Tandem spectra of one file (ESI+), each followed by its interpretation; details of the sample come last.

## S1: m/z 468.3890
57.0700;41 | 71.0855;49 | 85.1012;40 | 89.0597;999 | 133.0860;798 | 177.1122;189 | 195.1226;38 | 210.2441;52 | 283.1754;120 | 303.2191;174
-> [M+NH4]+ of C24H50O7; a weak lead is Hexaethylene glycol monododecyl ether, CCCCCCCCCCCCOCCOCCOCCOCCOCCOCCO or something close to it. Retention 841 s.
Structure candidates for C24H50O7 [M+NH4]+, most likely first: Hexaethylene glycol monododecyl ether, CCCCCCCCCCCCOCCOCCOCCOCCOCCOCCO, p=0.33; not listed, p=0.67
Fragment ions: 57.0700 C4H9+; 71.0855 C5H11+; 283.1754 C12H27O7+ (loss of C12H27N)

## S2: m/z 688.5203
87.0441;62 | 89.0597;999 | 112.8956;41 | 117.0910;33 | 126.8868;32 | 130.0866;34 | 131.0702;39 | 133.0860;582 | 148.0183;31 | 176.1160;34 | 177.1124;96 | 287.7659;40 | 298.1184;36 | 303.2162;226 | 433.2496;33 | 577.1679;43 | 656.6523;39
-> Likely formula C34H70O12 ([M+NH4]+, ion C34H74NO12+). Class: Organooxygen compounds. Retention 875 s.
Structure candidates for C34H70O12 [M+NH4]+, most likely first: CCCCCCCCCCCCOCCOCCOCCOCCOCCOCCOCCOCCOCCOCCOCCO, p=0.18; CCCCCCCCCCC(C)OCCOCCOCCOCCOCCOCCOCCOCCOCCOCCOCCO (in silico), p=0.04; not listed, p=0.78
Fragment ions: 87.0441 C4H7O2+; 89.0597 C4H9O2+; 133.0860 C6H13O3+; 177.1124 C8H17O4+; 303.2162 C16H31O5+

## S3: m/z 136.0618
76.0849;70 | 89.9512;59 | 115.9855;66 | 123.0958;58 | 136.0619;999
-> Tentative composition C5H6N5+. Retention 833 s.

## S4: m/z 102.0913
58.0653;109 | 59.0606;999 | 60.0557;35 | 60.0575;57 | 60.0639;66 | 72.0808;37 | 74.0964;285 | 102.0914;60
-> The ion is C5H12NO+. Retention 870 s.

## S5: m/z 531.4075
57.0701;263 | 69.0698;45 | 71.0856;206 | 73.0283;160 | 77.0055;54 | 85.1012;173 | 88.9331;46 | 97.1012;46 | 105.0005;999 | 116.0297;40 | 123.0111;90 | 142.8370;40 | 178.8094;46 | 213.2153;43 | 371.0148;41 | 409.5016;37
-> [M+H]+ of C30H58O5S; probably CCCCCCCCCCCCOC(=O)CCSCCC(=O)OCCCCCCC(O)CCCCC or a near isomer. Retention 867 s.
Structure candidates for C30H58O5S [M+H]+, most likely first: Didodecyl 3,3'-sulphinylbispropionate, CCCCCCCCCCCCOC(=O)CC[S+]([O-])CCC(=O)OCCCCCCCCCCCC, p=0.30; CCCCCCCCCCCCOC(=O)CCSCCC(=O)OCCCCCCC(O)CCCCC, p=0.05; CCCCCCCCCCCCOC(=O)CCSCC(O)C(=O)OCCCCCCCCCCCC, p=0.04; CC(C)CCCCCCCCCOC(=O)CC[S+]([O-])CCC(=O)OCCCCCCCCCC(C)C (in silico), p=0.03; CCCCCCCCCCCCOC(=O)CCSCCC(=O)OCCCCCCCCCCCCO (in silico), p=0.03; not listed, p=0.55
Fragment ions: 57.0701 C4H9+; 69.0698 C5H9+; 71.0856 C5H11+; 73.0283 C3H5O2+; 77.0055 C2H5OS+; 85.1012 C6H13+; 97.1012 C7H13+; 105.0005 C3H5O2S+; 123.0111 C3H7O3S+

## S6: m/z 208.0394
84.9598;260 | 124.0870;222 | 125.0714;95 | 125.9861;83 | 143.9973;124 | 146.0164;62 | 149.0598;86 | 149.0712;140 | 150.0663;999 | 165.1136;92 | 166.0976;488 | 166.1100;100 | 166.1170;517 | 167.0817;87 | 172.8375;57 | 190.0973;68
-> No annotation. Retention 845 s.

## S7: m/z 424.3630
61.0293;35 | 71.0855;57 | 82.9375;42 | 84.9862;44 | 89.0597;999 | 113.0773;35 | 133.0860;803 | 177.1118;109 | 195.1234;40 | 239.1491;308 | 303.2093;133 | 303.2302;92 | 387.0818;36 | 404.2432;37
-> [M+NH4]+ of C22H46O6; probably Laureth-5, CCCCCCCCCCCCOCCOCCOCCOCCOCCO or a near isomer. Class: Organooxygen compounds. Retention 830 s.
Structure candidates for C22H46O6 [M+NH4]+, most likely first: Laureth-5, CCCCCCCCCCCCOCCOCCOCCOCCOCCO, p=0.34; CCCCCCCCCCC(C)OCCOCCOCCOCCOCCO, p=0.06; not listed, p=0.60
Fragment ions: 71.0855 C5H11+; 239.1491 C10H23O6+ (loss of C12H27N)

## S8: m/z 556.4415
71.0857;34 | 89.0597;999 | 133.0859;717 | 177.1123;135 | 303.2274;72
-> [M+NH4]+ of C28H58O9; a weak lead is Octaethylene glycol monododecyl ether, CCCCCCCCCCCCOCCOCCOCCOCCOCCOCCOCCOCCO or something close to it. Class: Organooxygen compounds. Retention 896 s.
Structure candidates for C28H58O9 [M+NH4]+, most likely first: Octaethylene glycol monododecyl ether, CCCCCCCCCCCCOCCOCCOCCOCCOCCOCCOCCOCCO, p=0.41; not listed, p=0.59
Fragment ions: 89.0597 C4H9O2+; 133.0859 C6H13O3+; 177.1123 C8H17O4+

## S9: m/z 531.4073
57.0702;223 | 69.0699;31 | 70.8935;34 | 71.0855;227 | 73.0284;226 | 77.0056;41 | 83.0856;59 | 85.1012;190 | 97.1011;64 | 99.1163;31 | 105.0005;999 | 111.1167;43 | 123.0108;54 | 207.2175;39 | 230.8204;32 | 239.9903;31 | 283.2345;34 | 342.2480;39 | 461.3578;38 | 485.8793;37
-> [M+H]+ of C30H58O5S; probably CCCCCCCCCCCCOC(=O)CCSCCC(=O)OCCCCCCC(O)CCCCC or a near isomer. Class: Carboxylic acids and derivatives. Retention 847 s.
Structure candidates for C30H58O5S [M+H]+, most likely first: Didodecyl 3,3'-sulphinylbispropionate, CCCCCCCCCCCCOC(=O)CC[S+]([O-])CCC(=O)OCCCCCCCCCCCC, p=0.30; CCCCCCCCCCCCOC(=O)CCSCCC(=O)OCCCCCCC(O)CCCCC, p=0.05; CCCCCCCCCCCCOC(=O)CCSCC(O)C(=O)OCCCCCCCCCCCC, p=0.04; CC(C)CCCCCCCCCOC(=O)CC[S+]([O-])CCC(=O)OCCCCCCCCCC(C)C (in silico), p=0.03; CCCCCCCCCCCCOC(=O)CCSCCC(=O)OCCCCCCCCCCCCO (in silico), p=0.03; not listed, p=0.55
Fragment ions: 57.0702 C4H9+; 71.0855 C5H11+; 73.0284 C3H5O2+; 77.0056 C2H5OS+; 83.0856 C6H11+; 85.1012 C6H13+; 97.1011 C7H13+; 105.0005 C3H5O2S+; 111.1167 C8H15+; 123.0108 C3H7O3S+

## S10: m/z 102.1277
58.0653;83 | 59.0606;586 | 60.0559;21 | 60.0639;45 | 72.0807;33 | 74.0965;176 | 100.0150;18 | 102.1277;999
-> Likely formula C6H15N ([M+H]+, ion C6H16N+). Retention 867 s.

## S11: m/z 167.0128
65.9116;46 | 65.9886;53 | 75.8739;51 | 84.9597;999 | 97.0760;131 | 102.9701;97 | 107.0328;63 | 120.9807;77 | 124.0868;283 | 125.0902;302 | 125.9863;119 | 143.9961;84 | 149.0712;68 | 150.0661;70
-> Reads as calcium adduct ion (CaC5H7N2O2+). Retention 868 s.

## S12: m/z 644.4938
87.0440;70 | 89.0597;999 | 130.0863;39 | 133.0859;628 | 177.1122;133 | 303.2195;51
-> Likely formula C32H66O11 ([M+NH4]+, ion C32H70NO11+). Class: Organooxygen compounds. Retention 871 s.
Structure candidates for C32H66O11 [M+NH4]+, most likely first: CCCCCCCCCCCCOCCOCCOCCOCCOCCOCCOCCOCCOCCOCCO, p=0.20; CC(C)CC(C)CC(CC(C)C)OCCOCCOCCOCCOCCOCCOCCOCCOCCOCCO, p=0.06; CCCCCCCCCCC(C)OCCOCCOCCOCCOCCOCCOCCOCCOCCOCCO (in silico), p=0.04; not listed, p=0.70
Fragment ions: 87.0440 C4H7O2+; 89.0597 C4H9O2+; 133.0859 C6H13O3+; 177.1122 C8H17O4+

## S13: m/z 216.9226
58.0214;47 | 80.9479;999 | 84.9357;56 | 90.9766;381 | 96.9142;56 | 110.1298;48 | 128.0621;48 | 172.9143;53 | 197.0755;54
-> Likely inorganic or metal-containing ion. Retention 899 s.

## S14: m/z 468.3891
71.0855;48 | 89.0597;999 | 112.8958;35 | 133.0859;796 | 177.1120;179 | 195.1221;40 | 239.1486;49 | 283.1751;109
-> Likely formula C24H50O7 ([M+NH4]+, ion C24H54NO7+). Class: Organooxygen compounds. Retention 898 s.
Structure candidates for C24H50O7 [M+NH4]+, most likely first: Hexaethylene glycol monododecyl ether, CCCCCCCCCCCCOCCOCCOCCOCCOCCOCCO, p=0.21; CCCCCCCCCCC(C)OCCOCCOCCOCCOCCOCCO (in silico), p=0.05; not listed, p=0.74
Fragment ions: 71.0855 C5H11+; 239.1486 C10H23O6+; 283.1751 C12H27O7+ (loss of C12H27N)

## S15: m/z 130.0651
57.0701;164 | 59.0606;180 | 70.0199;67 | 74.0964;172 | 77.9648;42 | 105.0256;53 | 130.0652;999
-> Tentative composition C9H8N+. Retention 895 s.

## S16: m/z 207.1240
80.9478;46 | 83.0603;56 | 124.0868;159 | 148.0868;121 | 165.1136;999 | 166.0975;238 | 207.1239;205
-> Likely formula C10H14N4O ([M+H]+, ion C10H15N4O+). Retention 869 s.
Fragment ions: 83.0603 C4H7N2+ (loss of C6H8N2O); 124.0868 C6H10N3+ (loss of C4H5NO); 148.0868 C8H10N3+ (loss of C2H5NO); 165.1136 C8H13N4+ (loss of C2H2O); 166.0975 C8H12N3O+ (loss of C2H3N); 207.1239 precursor

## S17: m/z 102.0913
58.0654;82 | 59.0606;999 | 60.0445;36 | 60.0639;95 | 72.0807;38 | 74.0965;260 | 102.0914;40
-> The ion is C5H12NO+. Retention 844 s.

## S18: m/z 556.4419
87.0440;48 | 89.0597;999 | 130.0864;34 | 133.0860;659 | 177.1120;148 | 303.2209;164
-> [M+NH4]+ of C28H58O9; a weak lead is Octaethylene glycol monododecyl ether, CCCCCCCCCCCCOCCOCCOCCOCCOCCOCCOCCOCCO or something close to it. Class: Organooxygen compounds. Retention 848 s.
Structure candidates for C28H58O9 [M+NH4]+, most likely first: Octaethylene glycol monododecyl ether, CCCCCCCCCCCCOCCOCCOCCOCCOCCOCCOCCOCCO, p=0.41; not listed, p=0.59
Fragment ions: 87.0440 C4H7O2+; 89.0597 C4H9O2+; 133.0860 C6H13O3+; 177.1120 C8H17O4+

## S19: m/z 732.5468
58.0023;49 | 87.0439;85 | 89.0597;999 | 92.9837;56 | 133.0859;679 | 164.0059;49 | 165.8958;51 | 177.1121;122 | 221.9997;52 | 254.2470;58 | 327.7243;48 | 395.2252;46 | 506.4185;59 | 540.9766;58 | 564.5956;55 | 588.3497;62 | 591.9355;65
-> [M+NH4]+ of C36H74O13; a weak lead is CCCCCCCCCCCCOCCOCCOCCOCCOCCOCCOCCOCCOCCOCCOCCOCCO or something close to it. Class: Organooxygen compounds. Retention 858 s.
Structure candidates for C36H74O13 [M+NH4]+, most likely first: CCCCCCCCCCCCOCCOCCOCCOCCOCCOCCOCCOCCOCCOCCOCCOCCO, p=0.34; CCCCCCCCCCCCC(O)COCCOCCOCCOCCOCCOCCOCCOCCOCCOCCOCCO, p=0.03; not listed, p=0.63
Fragment ions: 87.0439 C4H7O2+; 89.0597 C4H9O2+; 133.0859 C6H13O3+; 177.1121 C8H17O4+; 254.2470 C16H32NO+

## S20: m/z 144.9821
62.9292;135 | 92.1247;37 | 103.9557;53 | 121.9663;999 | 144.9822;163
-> Likely inorganic or metal-containing ion. Retention 864 s.

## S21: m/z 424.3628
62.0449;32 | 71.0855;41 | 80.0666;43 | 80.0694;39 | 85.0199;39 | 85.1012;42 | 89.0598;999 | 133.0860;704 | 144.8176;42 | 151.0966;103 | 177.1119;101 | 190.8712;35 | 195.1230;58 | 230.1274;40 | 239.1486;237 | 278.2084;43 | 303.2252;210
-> [M+NH4]+ of C22H46O6; probably Laureth-5, CCCCCCCCCCCCOCCOCCOCCOCCOCCO or a near isomer. Class: Organooxygen compounds. Retention 877 s.
Structure candidates for C22H46O6 [M+NH4]+, most likely first: Laureth-5, CCCCCCCCCCCCOCCOCCOCCOCCOCCO, p=0.34; CCCCCCCCCCC(C)OCCOCCOCCOCCOCCO, p=0.06; not listed, p=0.60
Fragment ions: 71.0855 C5H11+; 85.1012 C6H13+; 151.0966 C6H15O4+; 195.1230 C8H19O5+; 239.1486 C10H23O6+ (loss of C12H27N)

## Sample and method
Species: Komagataella phaffii
Mass spectrometer: Q Exactive HF
Study design: HILIC LC-MS/MS metabolomics of the yeast Komagataella phaffii, acquired in positive ion mode on a Q Exactive HF. The dataset holds a single run, so it supports no group comparison.
Carbon isotope: 12C (unlabelled)
Method: HILIC BEH Amide, positive mode, ddMS2, Q Exactive HF
Dataset: Komagataella phaffii metabolites BEH Amide 10mM HCOONH4 15min
